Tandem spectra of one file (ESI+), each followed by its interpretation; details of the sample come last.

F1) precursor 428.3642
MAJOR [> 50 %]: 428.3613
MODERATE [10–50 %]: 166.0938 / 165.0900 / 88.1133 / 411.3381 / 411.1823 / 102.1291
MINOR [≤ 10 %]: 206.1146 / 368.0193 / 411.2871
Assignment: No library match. No formula scored well. Mass differences fit NH3 to 411.3381. Small ions: 88.1133 C5H14N+. Retention 299 s.

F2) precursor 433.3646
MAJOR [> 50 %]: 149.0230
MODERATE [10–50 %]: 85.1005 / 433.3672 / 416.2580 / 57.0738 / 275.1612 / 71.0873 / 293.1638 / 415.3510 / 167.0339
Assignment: Ion formula probably C28H49O3+. Retention 306 s.

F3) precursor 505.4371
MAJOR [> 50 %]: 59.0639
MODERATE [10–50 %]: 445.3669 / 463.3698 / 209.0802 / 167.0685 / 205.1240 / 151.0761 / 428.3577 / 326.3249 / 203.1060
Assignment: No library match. No formula scored well. Retention 335 s.

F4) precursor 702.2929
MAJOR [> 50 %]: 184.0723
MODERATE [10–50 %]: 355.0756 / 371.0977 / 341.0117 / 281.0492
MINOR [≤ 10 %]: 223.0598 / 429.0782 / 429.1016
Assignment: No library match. Tentative formulas, best first: C32H48NO16+ 0.28. Retention 352 s.

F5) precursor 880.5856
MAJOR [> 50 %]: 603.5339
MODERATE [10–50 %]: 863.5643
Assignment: Ion formula probably C45H87NO13P+. Retention 358 s.
Fragment ions: 863.5643 C45H84O13P+ (loss of NH3); 603.5339 C39H71O4+

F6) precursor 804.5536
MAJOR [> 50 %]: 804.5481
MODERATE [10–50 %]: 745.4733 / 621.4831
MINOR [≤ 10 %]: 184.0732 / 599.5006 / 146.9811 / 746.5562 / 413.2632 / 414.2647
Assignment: C44H80NNaO8P+; most likely C44H80NO8P as [M+Na]+. No structure assigned. Likely class: Glycerophospholipids. Retention 361 s.
Fragment ions: 804.5481 C44H80NNaO8P+ (precursor); 745.4733 C41H71NaO8P+ (loss of C3H9N); 146.9811 C2H5NaO4P+

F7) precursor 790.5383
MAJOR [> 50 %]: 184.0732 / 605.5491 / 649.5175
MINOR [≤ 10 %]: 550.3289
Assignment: Ion formula probably C45H77NO8P+. Likely class: Glycerophospholipids. Retention 386 s.
Fragment ions: 605.5491 C39H73O4+ (loss of C6H4NO4P); 550.3289 C30H49NO6P+; 184.0732 C5H15NO4P+

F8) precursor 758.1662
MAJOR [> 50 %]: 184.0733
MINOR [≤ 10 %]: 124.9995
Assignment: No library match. Tentative formulas, best first: C31H37NO19P+ 0.08. Retention 401 s.

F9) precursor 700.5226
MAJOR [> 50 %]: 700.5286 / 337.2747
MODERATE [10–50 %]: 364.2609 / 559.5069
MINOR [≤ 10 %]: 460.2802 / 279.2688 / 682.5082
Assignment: A weak lead: PE O-34:3, C39H74NO7P, [M+H]+. Retention 408 s.
Fragment ions: 700.5286 C39H75NO7P+ (precursor); 559.5069 C37H67O3+ (loss of C2H8NO4P); 460.2802 C23H43NO6P+; 364.2609 C18H39NO4P+; 337.2747 C21H37O3+; 279.2688 C19H35O+

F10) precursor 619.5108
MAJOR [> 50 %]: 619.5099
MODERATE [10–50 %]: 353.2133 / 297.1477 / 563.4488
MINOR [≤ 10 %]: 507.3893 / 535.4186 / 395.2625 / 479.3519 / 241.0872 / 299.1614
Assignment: Ion formula probably C42H67O3+. Retention 410 s.
Fragment ions: 619.5099 C42H67O3+ (precursor); 563.4488 C38H59O3+ (loss of C4H8); 535.4186 C36H55O3+ (loss of C6H12); 479.3519 C32H47O3+ (loss of C10H20); 353.2133 C23H29O3+; 297.1477 C19H21O3+; 241.0872 C15H13O3+

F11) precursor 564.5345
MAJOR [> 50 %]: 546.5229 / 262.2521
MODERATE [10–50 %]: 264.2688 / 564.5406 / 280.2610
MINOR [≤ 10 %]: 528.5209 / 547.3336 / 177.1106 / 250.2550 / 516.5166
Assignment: A weak lead: Cer 36:2;O2, C36H69NO3, [M+H]+. Retention 424 s.
Fragment ions: 564.5406 C36H70NO3+ (precursor); 546.5229 C36H68NO2+ (loss of H2O); 264.2688 C18H34N+; 262.2521 C18H32N+

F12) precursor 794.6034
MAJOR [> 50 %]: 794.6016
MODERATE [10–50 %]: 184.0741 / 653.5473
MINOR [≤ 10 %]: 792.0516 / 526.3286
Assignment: C46H85NO7P+; most likely C46H84NO7P as [M+H]+. No structure assigned. Likely class: Glycerophospholipids. Retention 433 s.
Fragment ions: 794.6016 C46H85NO7P+ (precursor); 184.0741 C5H15NO4P+

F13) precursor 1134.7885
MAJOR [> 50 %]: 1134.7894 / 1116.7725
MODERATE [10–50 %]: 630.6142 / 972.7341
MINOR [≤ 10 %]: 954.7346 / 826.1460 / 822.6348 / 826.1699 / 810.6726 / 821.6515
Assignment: [M+H]+ of C60H111NO18; a weak lead is iGb3Cer d18:1/24:1, CCCCCCCCC=CCCCCCCCCCCCCCC(=O)NC(COC1OC(CO)C(OC2OC(CO)C(O)C(OC3OC(CO)C(O)C(O)C3O)C2O)C(O)C1O)C(O)C=CCCCCCCCCCCCCC or something close to it. Likely class: Sphingolipids. Retention 451 s.
Fragment ions: 1134.7894 C60H112NO18+ (precursor); 1116.7725 C60H110NO17+ (loss of H2O); 972.7341 C54H102NO13+ (loss of C6H10O5); 954.7346 C58H100NO9+ (loss of C2H12O9); 822.6348 C44H88NO12+; 821.6515 C49H89O9+; 810.6726 C44H92NO11+; 630.6142 C42H80NO2+
Possible structures for C60H111NO18 [M+H]+ (probability): 23% CCCCCCCCC=CCCCCCCCCCCCCCC(=O)NC(COC1OC(CO)C(OC2OC(CO)C(OC3OC(CO)C(O)C(O)C3O)C(O)C2O)C(O)C1O)C(O)C=CCCCCCCCCCCCCC; 4% iGb3Cer d18:1/24:1, CCCCCCCCC=CCCCCCCCCCCCCCC(=O)NC(COC1OC(CO)C(OC2OC(CO)C(O)C(OC3OC(CO)C(O)C(O)C3O)C2O)C(O)C1O)C(O)C=CCCCCCCCCCCCCC; 73% something else

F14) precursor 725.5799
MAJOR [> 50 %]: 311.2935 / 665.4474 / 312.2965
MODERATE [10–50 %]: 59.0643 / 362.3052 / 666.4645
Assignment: Ion formula probably C45H77N2O5+. This ion alone may not settle the call. Retention 457 s.

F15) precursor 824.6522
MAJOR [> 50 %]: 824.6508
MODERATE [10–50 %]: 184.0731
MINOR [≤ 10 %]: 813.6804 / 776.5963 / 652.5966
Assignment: C48H91NO7P+; most likely C48H90NO7P as [M+H]+. No structure assigned. Retention 461 s.
Fragment ions: 824.6508 C48H91NO7P+ (precursor); 776.5963 C46H83NO6P+ (loss of C2H8O); 184.0731 C5H15NO4P+

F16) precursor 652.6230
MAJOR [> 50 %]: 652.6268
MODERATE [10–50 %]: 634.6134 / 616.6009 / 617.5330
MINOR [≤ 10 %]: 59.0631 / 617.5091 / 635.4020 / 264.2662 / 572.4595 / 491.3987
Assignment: C41H82NO4+; most likely C41H81NO4 as [M+H]+. No structure assigned. Likely class: Sphingolipids. Retention 482 s.
Fragment ions: 652.6268 C41H82NO4+ (precursor); 634.6134 C41H80NO3+ (loss of H2O); 616.6009 C41H78NO2+ (loss of 2 H2O)

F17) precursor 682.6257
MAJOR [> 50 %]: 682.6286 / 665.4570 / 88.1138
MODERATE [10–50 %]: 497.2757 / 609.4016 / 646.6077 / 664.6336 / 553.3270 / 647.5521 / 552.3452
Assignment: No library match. No formula scored well. Mass differences fit 2 H2O to 646.6077. Retention 483 s.

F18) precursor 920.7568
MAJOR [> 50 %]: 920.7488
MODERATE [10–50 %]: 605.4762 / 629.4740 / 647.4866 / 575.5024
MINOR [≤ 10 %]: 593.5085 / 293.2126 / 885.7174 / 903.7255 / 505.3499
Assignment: Ion formula probably C55H102NO9+. Retention 486 s.
Fragment ions: 920.7488 C55H102NO9+ (precursor); 903.7255 C55H99O9+ (loss of NH3); 885.7174 C55H97O8+ (loss of H2O + NH3); 647.4866 C39H67O7+; 605.4762 C37H65O6+; 575.5024 C37H67O4+; 293.2126 C18H29O3+

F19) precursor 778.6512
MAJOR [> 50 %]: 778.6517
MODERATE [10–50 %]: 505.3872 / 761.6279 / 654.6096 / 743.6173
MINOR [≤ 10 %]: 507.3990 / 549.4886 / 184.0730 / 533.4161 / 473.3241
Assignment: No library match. No formula scored well. Mass differences fit NH3 to 761.6279, H2O + NH3 to 743.6173. Retention 491 s.

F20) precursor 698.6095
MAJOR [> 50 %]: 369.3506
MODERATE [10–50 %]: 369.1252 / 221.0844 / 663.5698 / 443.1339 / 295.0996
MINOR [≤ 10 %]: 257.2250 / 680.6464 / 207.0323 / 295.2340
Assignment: C45H80NO4+; most likely C45H76O4 as [M+NH4]+. No structure assigned. Likely class: Steroids and steroid derivatives. Retention 519 s.
Fragment ions: 663.5698 C45H75O3+ (loss of H2O + NH3); 369.3506 C27H45+; 257.2250 C19H29+

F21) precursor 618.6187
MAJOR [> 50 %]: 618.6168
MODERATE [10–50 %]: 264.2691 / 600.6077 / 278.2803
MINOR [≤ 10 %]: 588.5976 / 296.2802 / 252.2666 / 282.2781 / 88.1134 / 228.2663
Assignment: The ion is C41H80NO2+. Likely class: Sphingolipids. A better scan would help confirm this. Retention 520 s.
Fragment ions: 618.6168 C41H80NO2+ (precursor); 600.6077 C41H78NO+ (loss of H2O); 282.2781 C18H36NO+; 264.2691 C18H34N+

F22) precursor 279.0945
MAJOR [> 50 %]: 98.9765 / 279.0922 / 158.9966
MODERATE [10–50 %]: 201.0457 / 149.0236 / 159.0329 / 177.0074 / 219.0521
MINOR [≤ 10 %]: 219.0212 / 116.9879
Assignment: The ion is C18H16OP+. Some main peaks are unassigned, so the spectrum may be mixed. Retention 530 s.

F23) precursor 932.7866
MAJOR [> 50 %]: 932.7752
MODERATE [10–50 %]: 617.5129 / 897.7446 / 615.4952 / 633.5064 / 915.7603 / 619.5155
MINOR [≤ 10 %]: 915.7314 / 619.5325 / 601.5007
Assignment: Ion formula probably C57H106NO8+. Retention 532 s.
Fragment ions: 915.7603 C57H103O8+ (loss of NH3); 633.5064 C39H69O6+; 619.5325 C39H71O5+; 619.5155 C35H71O8+; 617.5129 C39H69O5+; 615.4952 C39H67O5+; 601.5007 C35H69O7+

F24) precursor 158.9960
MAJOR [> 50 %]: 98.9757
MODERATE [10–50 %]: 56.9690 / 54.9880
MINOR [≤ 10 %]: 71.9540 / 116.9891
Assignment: Likely inorganic or metal-containing ion. Retention 533 s.

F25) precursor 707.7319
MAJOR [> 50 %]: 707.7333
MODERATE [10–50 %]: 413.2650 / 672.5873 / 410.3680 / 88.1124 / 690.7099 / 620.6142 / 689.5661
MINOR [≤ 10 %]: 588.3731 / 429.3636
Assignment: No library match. No formula scored well. Mass differences fit NH3 to 690.7099. Small ions: 88.1124 C5H14N+. Retention 534 s.

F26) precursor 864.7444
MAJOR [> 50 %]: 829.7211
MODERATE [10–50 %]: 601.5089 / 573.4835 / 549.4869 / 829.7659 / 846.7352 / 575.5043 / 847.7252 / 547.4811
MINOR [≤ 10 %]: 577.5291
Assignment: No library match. No formula scored well. Mass differences fit NH3 to 847.7252, H2O to 846.7352. Retention 550 s.

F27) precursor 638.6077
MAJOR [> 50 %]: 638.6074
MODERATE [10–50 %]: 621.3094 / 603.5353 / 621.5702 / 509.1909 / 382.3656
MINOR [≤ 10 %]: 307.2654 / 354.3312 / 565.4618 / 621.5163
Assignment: Ion formula probably C40H80NO4+. Retention 551 s.

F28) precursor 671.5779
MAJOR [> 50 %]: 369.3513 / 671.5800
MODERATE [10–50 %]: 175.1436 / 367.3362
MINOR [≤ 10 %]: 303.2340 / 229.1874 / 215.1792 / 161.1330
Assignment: Likely the lipid CE 20:5 (C47H74O2, [M+H]+). Retention 551 s.
Fragment ions: 671.5800 C47H75O2+ (precursor); 369.3513 C27H45+; 367.3362 C27H43+; 303.2340 C20H31O2+; 215.1792 C16H23+; 161.1330 C12H17+

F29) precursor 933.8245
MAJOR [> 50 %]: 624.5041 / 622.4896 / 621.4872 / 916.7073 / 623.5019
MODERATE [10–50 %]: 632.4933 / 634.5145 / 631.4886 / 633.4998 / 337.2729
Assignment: Ion formula probably C62H109O5+. Retention 560 s.

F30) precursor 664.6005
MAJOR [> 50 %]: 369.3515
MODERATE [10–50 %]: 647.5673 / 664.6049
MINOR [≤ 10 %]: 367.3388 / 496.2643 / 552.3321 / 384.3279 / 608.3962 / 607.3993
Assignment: The ion is C45H78NO2+. Likely class: Steroids and steroid derivatives. A better scan would help confirm this. Retention 561 s.
Fragment ions: 664.6049 C45H78NO2+ (precursor); 384.3279 C26H42NO+; 369.3515 C27H45+; 367.3388 C27H43+

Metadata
Organism: Homo sapiens
Time: visit 4
Material: plasma
Clinical group: metabolic syndrome
Study: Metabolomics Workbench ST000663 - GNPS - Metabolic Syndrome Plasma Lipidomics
